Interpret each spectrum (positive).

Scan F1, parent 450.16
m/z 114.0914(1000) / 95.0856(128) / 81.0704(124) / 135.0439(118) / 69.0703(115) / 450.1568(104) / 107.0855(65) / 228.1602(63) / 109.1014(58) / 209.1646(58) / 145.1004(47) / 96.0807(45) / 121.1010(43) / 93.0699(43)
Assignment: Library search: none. No formula scored well. Small ions: 114.0914 C6H12NO+, 109.1014 C8H13+, 107.0855 C8H11+, 95.0856 C7H11+, 81.0704 C6H9+, 69.0703 C5H9+. Retention time: 5.2 min.

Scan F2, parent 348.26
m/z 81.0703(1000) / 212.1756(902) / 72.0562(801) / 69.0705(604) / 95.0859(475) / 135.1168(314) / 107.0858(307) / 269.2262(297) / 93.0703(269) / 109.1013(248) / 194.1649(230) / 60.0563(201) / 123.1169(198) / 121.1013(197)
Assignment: Ion formula C22H35O3+; adduct and structure open. Class: Prenol lipids. What was isolated is the M+1 isotope of that ion. Retention time: 5.1 min.

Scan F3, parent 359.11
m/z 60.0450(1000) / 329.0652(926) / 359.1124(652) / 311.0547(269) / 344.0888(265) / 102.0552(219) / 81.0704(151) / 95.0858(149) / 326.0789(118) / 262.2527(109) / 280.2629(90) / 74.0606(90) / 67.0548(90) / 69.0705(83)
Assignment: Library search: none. No formula scored well. Small ions: 102.0552 C4H8NO2+, 95.0858 C7H11+, 81.0704 C6H9+, 74.0606 C3H8NO+, 69.0705 C5H9+, 67.0548 C5H7+, 60.0450 C2H6NO+. Retention time: 5.1 min.

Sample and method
Organism or sample type: Euphorbiaceae
Instrument: Q-Exactive Plus
Preparation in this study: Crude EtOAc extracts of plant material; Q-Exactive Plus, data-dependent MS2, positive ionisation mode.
Setting: New Caledonia
Method: Q-Exactive Plus, ddMS2, positive mode
Material: plant crude extract
Extract: ethyl acetate
Dataset: New Caledonian Euphorbiaceae part1
Repository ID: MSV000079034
